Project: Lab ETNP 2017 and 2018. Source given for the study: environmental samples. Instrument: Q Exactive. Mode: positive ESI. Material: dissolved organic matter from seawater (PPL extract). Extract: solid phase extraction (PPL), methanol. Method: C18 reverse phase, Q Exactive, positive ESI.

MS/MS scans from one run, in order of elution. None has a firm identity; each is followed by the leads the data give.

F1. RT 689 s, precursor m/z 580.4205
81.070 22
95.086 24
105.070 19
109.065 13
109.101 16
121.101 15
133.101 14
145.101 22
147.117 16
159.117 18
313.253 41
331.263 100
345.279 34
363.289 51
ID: Ion C33H58NO7+, likely [M+NH4]+ of C33H54O7; structure open. Confidence 0.86.
Fragment ions: 363.289 C23H39O3+; 345.279 C23H37O2+; 331.263 C22H35O2+; 313.253 C22H33O+; 159.117 C12H15+; 147.117 C11H15+; 145.101 C11H13+; 133.101 C10H13+; 121.101 C9H13+; 109.101 C8H13+; 109.065 C7H9O+; 105.070 C8H9+; 95.086 C7H11+; 81.070 C6H9+

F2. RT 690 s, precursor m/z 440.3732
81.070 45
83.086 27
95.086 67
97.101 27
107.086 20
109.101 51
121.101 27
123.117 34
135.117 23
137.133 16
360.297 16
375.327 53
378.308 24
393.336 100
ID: Tentative composition C26H50NO4+. Confidence 0.67.
Fragment ions: 393.336 C25H45O3+ (CH5NO lost); 375.327 C25H43O2+ (CH7NO2 lost); 137.133 C10H17+; 135.117 C10H15+; 123.117 C9H15+; 121.101 C9H13+; 109.101 C8H13+; 107.086 C8H11+; 97.101 C7H13+; 95.086 C7H11+; 83.086 C6H11+; 81.070 C6H9+

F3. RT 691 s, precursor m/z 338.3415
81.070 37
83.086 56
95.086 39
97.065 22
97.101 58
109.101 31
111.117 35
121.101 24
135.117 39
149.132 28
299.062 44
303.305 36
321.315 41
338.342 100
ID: Ion C22H44NO+, likely [M+H]+ of C22H43NO; structure open. Likely class: Fatty Acyls. Confidence 0.96.
Fragment ions: 338.342 C22H44NO+ (precursor); 321.315 C22H41O+ (NH3 lost); 303.305 C22H39+ (H2O + NH3 lost); 149.132 C11H17+; 135.117 C10H15+; 121.101 C9H13+; 111.117 C8H15+; 109.101 C8H13+; 97.101 C7H13+; 97.065 C6H9O+; 95.086 C7H11+; 83.086 C6H11+; 81.070 C6H9+

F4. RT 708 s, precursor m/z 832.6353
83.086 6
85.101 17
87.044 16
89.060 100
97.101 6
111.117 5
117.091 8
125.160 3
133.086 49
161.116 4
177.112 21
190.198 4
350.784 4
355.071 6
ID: [M+NH4]+ of C42H86O14; a weak lead is CCCCCCCCCCCCCCCCOCCOCCOCCOCCOCCOCCOCCOCCOCCOCCOCCOCCOCCO or something close to it. Likely class: Organooxygen compounds. Confidence 0.52.
Fragment ions: 177.112 C8H17O4+; 133.086 C6H13O3+; 117.091 C6H13O2+; 111.117 C8H15+; 97.101 C7H13+; 89.060 C4H9O2+; 87.044 C4H7O2+; 85.101 C6H13+; 83.086 C6H11+

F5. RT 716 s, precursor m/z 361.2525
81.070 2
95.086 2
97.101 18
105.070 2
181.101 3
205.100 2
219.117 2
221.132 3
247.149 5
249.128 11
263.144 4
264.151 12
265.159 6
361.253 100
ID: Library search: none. Formula candidates: C26H33O+ (score 0.83, explains 87%). If C26H33O+: peaks explained: 265.159 C19H21O+, 263.144 C19H19O+, 249.128 C18H17O+, 247.149 C19H19+, 221.132 C17H17+, 219.117 C17H15+, 181.101 C14H13+, 105.070 C8H9+, 97.101 C7H13+, 95.086 C7H11+, 81.070 C6H9+.

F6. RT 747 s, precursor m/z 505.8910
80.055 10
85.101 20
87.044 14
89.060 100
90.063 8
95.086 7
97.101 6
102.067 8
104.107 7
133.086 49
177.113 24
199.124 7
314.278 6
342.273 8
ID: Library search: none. Formula: undetermined. Low-mass fragments fit 133.086 C6H13O3+, 104.107 C5H14NO+, 97.101 C7H13+, 95.086 C7H11+, 89.060 C4H9O2+, 87.044 C4H7O2+, 85.101 C6H13+. Often a marker: 133.086 (polyethylene glycol unit), 89.060 (polyethylene glycol unit); isomers are possible.
